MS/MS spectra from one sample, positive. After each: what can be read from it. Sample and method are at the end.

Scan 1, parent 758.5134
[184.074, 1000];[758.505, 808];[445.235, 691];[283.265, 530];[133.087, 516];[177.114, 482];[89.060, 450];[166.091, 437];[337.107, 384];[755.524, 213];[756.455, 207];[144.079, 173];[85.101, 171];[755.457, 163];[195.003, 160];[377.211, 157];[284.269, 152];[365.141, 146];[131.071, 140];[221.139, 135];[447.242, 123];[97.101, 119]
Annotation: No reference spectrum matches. No confident formula. By mass alone: 97.101 C7H13+, 89.060 C4H9O2+, 85.101 C6H13+. Possible markers: 89.060 (polyethylene glycol unit). It comes off at 8.3 min.

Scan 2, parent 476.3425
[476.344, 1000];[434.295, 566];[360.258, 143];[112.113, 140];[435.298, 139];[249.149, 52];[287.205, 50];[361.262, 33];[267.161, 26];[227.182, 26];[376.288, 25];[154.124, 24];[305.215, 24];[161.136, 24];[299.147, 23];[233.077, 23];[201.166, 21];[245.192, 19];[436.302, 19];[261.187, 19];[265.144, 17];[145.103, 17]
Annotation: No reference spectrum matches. Tentative formulas, best first: C25H50NO5S+ (87% of fragment height). Neutral losses: C3H6 to 434.295. By mass alone: 112.113 C7H14N+. It comes off at 3.9 min.

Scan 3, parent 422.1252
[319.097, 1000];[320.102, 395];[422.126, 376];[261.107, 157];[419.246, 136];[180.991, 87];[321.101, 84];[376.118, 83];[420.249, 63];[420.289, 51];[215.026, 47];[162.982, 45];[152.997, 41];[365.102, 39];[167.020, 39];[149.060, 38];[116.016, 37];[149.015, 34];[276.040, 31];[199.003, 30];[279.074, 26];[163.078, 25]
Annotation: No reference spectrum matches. Tentative formulas, best first: C15H24N3O9S+ (86% of fragment height). It comes off at 5.3 min.

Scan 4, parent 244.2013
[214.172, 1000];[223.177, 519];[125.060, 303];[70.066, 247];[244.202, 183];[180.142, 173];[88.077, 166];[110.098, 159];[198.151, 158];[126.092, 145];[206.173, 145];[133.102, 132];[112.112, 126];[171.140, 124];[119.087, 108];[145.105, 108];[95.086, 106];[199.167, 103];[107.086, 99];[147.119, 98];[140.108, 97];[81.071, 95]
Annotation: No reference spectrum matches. No confident formula. By mass alone: 112.112 C7H14N+, 110.098 C7H12N+, 88.077 C4H10NO+, 81.071 C6H9+, 70.066 C4H8N+. Possible markers: 70.066 (proline immonium). It comes off at 3.2 min.

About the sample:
Organism or sample type: Homo sapiens
MS platform: maXis
Study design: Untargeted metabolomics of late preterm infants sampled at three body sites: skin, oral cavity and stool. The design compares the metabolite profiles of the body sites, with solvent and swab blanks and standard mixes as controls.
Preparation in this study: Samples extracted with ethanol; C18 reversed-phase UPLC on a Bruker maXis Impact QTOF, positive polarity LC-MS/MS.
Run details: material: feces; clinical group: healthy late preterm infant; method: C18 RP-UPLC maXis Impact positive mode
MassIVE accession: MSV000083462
